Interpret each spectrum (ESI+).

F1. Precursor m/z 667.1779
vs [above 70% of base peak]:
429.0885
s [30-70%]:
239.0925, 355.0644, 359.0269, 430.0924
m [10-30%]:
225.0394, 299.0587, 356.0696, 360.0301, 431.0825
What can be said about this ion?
Likely siloxane background ion. Retention 6.1 min.

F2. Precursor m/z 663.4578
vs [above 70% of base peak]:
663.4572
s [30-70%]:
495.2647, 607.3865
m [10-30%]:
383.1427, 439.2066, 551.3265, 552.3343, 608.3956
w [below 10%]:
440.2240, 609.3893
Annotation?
Ion C42H64O4P+, likely [M+H]+ of C42H63O4P; structure open. Likely class: Organic phosphoric acids and derivatives. Retention 6.3 min.
Peak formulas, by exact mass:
- 383.1427 C22H24O4P+
- 495.2647 C30H40O4P+ (loss of C12H24)
- 551.3265 C34H48O4P+ (loss of C8H16)
- 607.3865 C38H56O4P+ (loss of C4H8)
- 663.4572 C42H64O4P+ precursor
Possible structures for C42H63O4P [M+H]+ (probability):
- 23% Tris(2,4-di-tert-butylphenyl)phosphate, CC(C)(C)c1ccc(OP(=O)(Oc2ccc(C(C)(C)C)cc2C(C)(C)C)Oc2ccc(C(C)(C)C)cc2C(C)(C)C)c(C(C)(C)C)c1
- 3% tris(2,6-ditert-butylphenyl) phosphate, CC(C)(C)c1cccc(C(C)(C)C)c1OP(=O)(Oc1c(C(C)(C)C)cccc1C(C)(C)C)Oc1c(C(C)(C)C)cccc1C(C)(C)C
- 74% other

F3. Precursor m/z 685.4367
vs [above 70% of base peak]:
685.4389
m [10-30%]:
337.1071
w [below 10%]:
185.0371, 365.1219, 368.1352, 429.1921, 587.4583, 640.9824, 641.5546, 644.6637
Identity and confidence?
The ion is C42H63NaO4P+. This ion alone may not settle the call. Retention 6.3 min.

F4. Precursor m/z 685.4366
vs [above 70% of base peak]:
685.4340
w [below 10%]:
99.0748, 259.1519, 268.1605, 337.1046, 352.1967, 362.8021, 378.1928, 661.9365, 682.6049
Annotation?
The ion is C42H63NaO4P+. This ion alone may not settle the call. Retention 6.3 min.

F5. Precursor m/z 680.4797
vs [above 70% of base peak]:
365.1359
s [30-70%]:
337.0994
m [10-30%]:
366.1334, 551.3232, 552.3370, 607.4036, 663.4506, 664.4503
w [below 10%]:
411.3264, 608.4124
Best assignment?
Tentative composition C42H67NO4P+. A better scan would help confirm this. Retention 6.3 min.

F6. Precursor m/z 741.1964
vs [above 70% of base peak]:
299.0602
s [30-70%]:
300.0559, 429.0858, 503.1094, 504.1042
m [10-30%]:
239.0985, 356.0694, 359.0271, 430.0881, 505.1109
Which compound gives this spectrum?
Likely siloxane background ion. Retention 6.4 min.

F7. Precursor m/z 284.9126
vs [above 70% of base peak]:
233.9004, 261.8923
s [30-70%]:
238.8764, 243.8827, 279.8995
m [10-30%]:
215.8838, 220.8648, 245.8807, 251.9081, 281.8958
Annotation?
Likely inorganic or metal-containing ion. Retention 6.5 min.

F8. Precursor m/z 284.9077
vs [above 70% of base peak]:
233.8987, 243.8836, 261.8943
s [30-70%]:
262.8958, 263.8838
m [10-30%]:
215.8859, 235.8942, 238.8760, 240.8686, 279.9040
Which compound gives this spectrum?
Likely inorganic or metal-containing ion. Retention 6.6 min.

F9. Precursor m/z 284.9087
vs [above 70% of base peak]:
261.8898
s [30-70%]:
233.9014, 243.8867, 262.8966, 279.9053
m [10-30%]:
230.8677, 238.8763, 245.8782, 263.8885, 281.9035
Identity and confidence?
Likely inorganic or metal-containing ion. A better scan would help confirm this. Retention 6.8 min.

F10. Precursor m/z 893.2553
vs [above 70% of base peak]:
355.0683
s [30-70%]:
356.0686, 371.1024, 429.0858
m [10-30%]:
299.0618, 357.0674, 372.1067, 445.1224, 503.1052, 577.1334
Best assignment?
Likely siloxane background ion. A better scan would help confirm this. Retention 6.8 min.

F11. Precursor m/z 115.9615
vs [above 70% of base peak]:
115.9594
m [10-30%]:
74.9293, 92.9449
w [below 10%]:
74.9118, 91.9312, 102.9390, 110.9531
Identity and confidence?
Likely inorganic or metal-containing ion. Retention 6.9 min.

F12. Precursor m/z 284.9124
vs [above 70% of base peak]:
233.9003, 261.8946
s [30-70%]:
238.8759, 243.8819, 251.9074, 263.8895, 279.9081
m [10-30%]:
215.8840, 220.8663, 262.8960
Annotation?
Likely inorganic or metal-containing ion. Retention 6.9 min.

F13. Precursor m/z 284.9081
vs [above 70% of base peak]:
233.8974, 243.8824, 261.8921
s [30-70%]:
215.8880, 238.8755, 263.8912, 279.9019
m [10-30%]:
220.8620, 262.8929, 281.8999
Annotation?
Likely inorganic or metal-containing ion. A better scan would help confirm this. Retention 7.0 min.

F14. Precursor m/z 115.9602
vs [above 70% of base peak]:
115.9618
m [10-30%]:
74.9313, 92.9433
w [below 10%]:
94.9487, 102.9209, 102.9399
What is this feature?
Likely inorganic or metal-containing ion. A better scan would help confirm this. Retention 7.0 min.

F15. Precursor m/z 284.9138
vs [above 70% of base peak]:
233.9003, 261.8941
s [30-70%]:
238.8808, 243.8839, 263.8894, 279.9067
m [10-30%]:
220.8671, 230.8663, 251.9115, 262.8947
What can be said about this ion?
Likely inorganic or metal-containing ion. A better scan would help confirm this. Retention 7.0 min.

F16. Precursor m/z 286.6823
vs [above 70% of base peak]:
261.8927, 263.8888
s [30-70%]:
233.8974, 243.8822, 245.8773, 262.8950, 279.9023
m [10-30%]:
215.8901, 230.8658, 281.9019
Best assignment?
Likely inorganic or metal-containing ion. Retention 7.0 min.

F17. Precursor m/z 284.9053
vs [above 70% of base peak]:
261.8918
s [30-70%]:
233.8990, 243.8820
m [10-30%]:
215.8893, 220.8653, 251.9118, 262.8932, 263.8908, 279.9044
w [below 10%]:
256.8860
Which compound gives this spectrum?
Likely inorganic or metal-containing ion. Retention 7.1 min.

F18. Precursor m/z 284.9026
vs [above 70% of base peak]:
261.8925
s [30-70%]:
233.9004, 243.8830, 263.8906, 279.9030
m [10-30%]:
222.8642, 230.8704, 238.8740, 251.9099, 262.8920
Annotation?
Likely inorganic or metal-containing ion. Retention 7.1 min.

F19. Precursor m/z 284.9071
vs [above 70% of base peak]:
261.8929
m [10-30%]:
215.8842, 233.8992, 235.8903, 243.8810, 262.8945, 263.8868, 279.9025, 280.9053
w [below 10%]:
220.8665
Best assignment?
Likely inorganic or metal-containing ion. Retention 7.1 min.

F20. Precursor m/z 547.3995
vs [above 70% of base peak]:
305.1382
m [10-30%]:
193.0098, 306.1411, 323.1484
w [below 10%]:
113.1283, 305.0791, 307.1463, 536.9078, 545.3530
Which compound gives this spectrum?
Tentatively Tris(2-ethylhexyl)trimellitate, CCCCC(CC)COC(=O)c1ccc(C(=O)OCC(CC)CCCC)c(C(=O)OCC(CC)CCCC)c1 or a related isomer (C33H54O6, [M+H]+). A better scan would help confirm this. Retention 7.2 min.
Peak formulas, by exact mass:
- 305.1382 C17H21O5+
- 323.1484 C17H23O6+
Possible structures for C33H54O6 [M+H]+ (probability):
- 31% Tris(2-ethylhexyl)trimellitate, CCCCC(CC)COC(=O)c1ccc(C(=O)OCC(CC)CCCC)c(C(=O)OCC(CC)CCCC)c1
- 22% trioctyl benzene-1,2,4-tricarboxylate, CCCCCCCCOC(=O)c1ccc(C(=O)OCCCCCCCC)c(C(=O)OCCCCCCCC)c1
- 4% CCCCCC(C)COC(=O)c1ccc(C(=O)OCCC(C)CCCC)c(C(=O)OCCCCC(C)CC)c1
- 3% tris(2-methylheptyl) benzene-1,2,4-tricarboxylate, CCCCCC(C)COC(=O)c1ccc(C(=O)OCC(C)CCCCC)c(C(=O)OCC(C)CCCCC)c1
- 40% other

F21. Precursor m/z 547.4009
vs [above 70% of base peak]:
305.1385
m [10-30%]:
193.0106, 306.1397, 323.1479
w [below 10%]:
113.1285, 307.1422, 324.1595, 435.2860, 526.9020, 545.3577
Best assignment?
Ion C33H55O6+, likely [M+H]+ of C33H54O6; structure open. A better scan would help confirm this. Retention 7.2 min.
Peak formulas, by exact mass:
- 193.0106 C9H5O5+
- 305.1385 C17H21O5+
- 323.1479 C17H23O6+
Possible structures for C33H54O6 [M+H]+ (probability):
- 30% Tris(2-ethylhexyl)trimellitate, CCCCC(CC)COC(=O)c1ccc(C(=O)OCC(CC)CCCC)c(C(=O)OCC(CC)CCCC)c1
- 11% trioctyl benzene-1,2,4-tricarboxylate, CCCCCCCCOC(=O)c1ccc(C(=O)OCCCCCCCC)c(C(=O)OCCCCCCCC)c1
- 8% tris(2-methylheptyl) benzene-1,2,4-tricarboxylate, CCCCCC(C)COC(=O)c1ccc(C(=O)OCC(C)CCCCC)c(C(=O)OCC(C)CCCCC)c1
- 3% CCCCCC(C)COC(=O)c1ccc(C(=O)OCCC(C)CCCC)c(C(=O)OCCCCC(C)CC)c1
- 48% other

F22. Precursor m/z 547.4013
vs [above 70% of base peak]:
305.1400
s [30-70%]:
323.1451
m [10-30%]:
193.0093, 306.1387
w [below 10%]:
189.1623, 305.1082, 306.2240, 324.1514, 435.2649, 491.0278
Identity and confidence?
Ion C33H55O6+, likely [M+H]+ of C33H54O6; structure open. A better scan would help confirm this. Retention 7.2 min.
Peak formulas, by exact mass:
- 189.1623 C14H21+
- 305.1400 C17H21O5+
- 323.1451 C17H23O6+
Possible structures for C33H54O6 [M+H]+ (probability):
- 38% Tris(2-ethylhexyl)trimellitate, CCCCC(CC)COC(=O)c1ccc(C(=O)OCC(CC)CCCC)c(C(=O)OCC(CC)CCCC)c1
- 19% trioctyl benzene-1,2,4-tricarboxylate, CCCCCCCCOC(=O)c1ccc(C(=O)OCCCCCCCC)c(C(=O)OCCCCCCCC)c1
- 4% CCCCCC(C)COC(=O)c1ccc(C(=O)OCCC(C)CCCC)c(C(=O)OCCCCC(C)CC)c1
- 39% other

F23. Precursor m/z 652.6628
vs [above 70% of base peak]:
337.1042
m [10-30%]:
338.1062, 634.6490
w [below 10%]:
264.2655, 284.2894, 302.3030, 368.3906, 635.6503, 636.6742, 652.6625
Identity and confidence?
Tentative composition C42H86NO3+. Retention 7.3 min.

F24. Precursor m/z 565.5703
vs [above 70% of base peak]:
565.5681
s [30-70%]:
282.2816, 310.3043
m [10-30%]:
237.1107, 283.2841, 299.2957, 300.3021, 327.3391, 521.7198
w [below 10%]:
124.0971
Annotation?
The ion is C36H73N2O2+. A better scan would help confirm this. Retention 7.3 min.

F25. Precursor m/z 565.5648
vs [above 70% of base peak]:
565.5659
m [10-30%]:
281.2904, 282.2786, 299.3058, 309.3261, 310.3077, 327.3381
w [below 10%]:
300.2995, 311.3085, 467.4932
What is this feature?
Tentative composition C36H73N2O2+. Retention 7.3 min.
Peak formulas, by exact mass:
- 282.2786 C18H36NO+
- 299.3058 C18H39N2O+
- 309.3261 C20H41N2+
- 310.3077 C20H40NO+
- 327.3381 C20H43N2O+
- 467.4932 C30H63N2O+ (loss of C6H10O)
- 565.5659 C36H73N2O2+ precursor
Possible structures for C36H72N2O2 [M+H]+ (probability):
- 39% N-[2-(hexadecanoylamino)ethyl]octadecanamide, CCCCCCCCCCCCCCCCCC(=O)NCCNC(=O)CCCCCCCCCCCCCCC
- 4% N-[4-(hexadecanoylamino)butyl]hexadecanamide, CCCCCCCCCCCCCCCC(=O)NCCCCNC(=O)CCCCCCCCCCCCCCC
- 57% other

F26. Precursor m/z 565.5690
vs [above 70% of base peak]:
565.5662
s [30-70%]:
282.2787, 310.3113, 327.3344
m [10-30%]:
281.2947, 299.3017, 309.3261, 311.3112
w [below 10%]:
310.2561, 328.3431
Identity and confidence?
Likely N-[2-(hexadecanoylamino)ethyl]octadecanamide, CCCCCCCCCCCCCCCCCC(=O)NCCNC(=O)CCCCCCCCCCCCCCC or a close isomer (C36H72N2O2, [M+H]+). Retention 7.3 min.
Peak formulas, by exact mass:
- 281.2947 C18H37N2+
- 282.2787 C18H36NO+
- 299.3017 C18H39N2O+
- 309.3261 C20H41N2+
- 310.3113 C20H40NO+
- 327.3344 C20H43N2O+
- 565.5662 C36H73N2O2+ precursor
Possible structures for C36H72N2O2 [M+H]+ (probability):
- 71% N-[2-(hexadecanoylamino)ethyl]octadecanamide, CCCCCCCCCCCCCCCCCC(=O)NCCNC(=O)CCCCCCCCCCCCCCC
- 29% other

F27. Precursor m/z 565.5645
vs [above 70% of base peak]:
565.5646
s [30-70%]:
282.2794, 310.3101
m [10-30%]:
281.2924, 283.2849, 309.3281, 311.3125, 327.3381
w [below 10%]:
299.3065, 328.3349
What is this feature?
Likely N-[2-(hexadecanoylamino)ethyl]octadecanamide, CCCCCCCCCCCCCCCCCC(=O)NCCNC(=O)CCCCCCCCCCCCCCC or a close isomer (C36H72N2O2, [M+H]+). Retention 7.3 min.
Peak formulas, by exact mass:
- 281.2924 C18H37N2+
- 282.2794 C18H36NO+
- 299.3065 C18H39N2O+
- 309.3281 C20H41N2+
- 310.3101 C20H40NO+
- 327.3381 C20H43N2O+
- 565.5646 C36H73N2O2+ precursor
Possible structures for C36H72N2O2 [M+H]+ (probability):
- 72% N-[2-(hexadecanoylamino)ethyl]octadecanamide, CCCCCCCCCCCCCCCCCC(=O)NCCNC(=O)CCCCCCCCCCCCCCC
- 28% other

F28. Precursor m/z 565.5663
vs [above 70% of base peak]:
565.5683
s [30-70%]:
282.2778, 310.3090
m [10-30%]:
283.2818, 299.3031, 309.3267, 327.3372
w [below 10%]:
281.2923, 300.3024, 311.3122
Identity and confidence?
Likely N-[2-(hexadecanoylamino)ethyl]octadecanamide, CCCCCCCCCCCCCCCCCC(=O)NCCNC(=O)CCCCCCCCCCCCCCC or a close isomer (C36H72N2O2, [M+H]+). Retention 7.4 min.
Peak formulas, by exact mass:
- 281.2923 C18H37N2+
- 282.2778 C18H36NO+
- 299.3031 C18H39N2O+
- 309.3267 C20H41N2+
- 310.3090 C20H40NO+
- 327.3372 C20H43N2O+
- 565.5683 C36H73N2O2+ precursor
Possible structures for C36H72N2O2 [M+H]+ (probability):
- 72% N-[2-(hexadecanoylamino)ethyl]octadecanamide, CCCCCCCCCCCCCCCCCC(=O)NCCNC(=O)CCCCCCCCCCCCCCC
- 28% other

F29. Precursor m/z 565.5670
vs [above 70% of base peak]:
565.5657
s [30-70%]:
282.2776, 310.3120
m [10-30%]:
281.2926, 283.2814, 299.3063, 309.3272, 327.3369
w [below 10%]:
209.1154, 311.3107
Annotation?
Likely N-[2-(hexadecanoylamino)ethyl]octadecanamide, CCCCCCCCCCCCCCCCCC(=O)NCCNC(=O)CCCCCCCCCCCCCCC or a close isomer (C36H72N2O2, [M+H]+). Retention 7.4 min.
Peak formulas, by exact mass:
- 281.2926 C18H37N2+
- 282.2776 C18H36NO+
- 299.3063 C18H39N2O+
- 309.3272 C20H41N2+
- 310.3120 C20H40NO+
- 327.3369 C20H43N2O+
- 565.5657 C36H73N2O2+ precursor
Possible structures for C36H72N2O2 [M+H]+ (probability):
- 72% N-[2-(hexadecanoylamino)ethyl]octadecanamide, CCCCCCCCCCCCCCCCCC(=O)NCCNC(=O)CCCCCCCCCCCCCCC
- 28% other

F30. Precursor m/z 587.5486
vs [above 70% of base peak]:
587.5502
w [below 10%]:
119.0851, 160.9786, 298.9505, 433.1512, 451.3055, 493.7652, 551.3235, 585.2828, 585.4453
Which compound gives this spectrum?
The ion is C36H72N2NaO2+. This ion alone may not settle the call. Retention 7.4 min.

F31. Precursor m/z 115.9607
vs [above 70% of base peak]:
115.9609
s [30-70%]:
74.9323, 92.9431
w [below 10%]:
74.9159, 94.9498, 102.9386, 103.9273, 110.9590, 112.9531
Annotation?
Likely inorganic or metal-containing ion. Retention 7.4 min.

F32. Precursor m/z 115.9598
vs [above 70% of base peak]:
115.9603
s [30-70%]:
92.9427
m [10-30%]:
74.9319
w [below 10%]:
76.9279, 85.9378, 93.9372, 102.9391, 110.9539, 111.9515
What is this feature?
Likely inorganic or metal-containing ion. Retention 7.4 min.

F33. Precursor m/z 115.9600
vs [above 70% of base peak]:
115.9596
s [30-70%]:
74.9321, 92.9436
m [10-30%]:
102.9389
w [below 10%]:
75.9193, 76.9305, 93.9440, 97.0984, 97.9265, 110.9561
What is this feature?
Likely inorganic or metal-containing ion. Retention 7.5 min.

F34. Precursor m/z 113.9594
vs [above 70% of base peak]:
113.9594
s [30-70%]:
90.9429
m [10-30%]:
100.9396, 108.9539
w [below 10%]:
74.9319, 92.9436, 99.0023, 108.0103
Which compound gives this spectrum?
Likely inorganic or metal-containing ion. Retention 7.5 min.

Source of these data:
MS platform: maXis
Run type: blank
Study: DrugMetabolism
Accession: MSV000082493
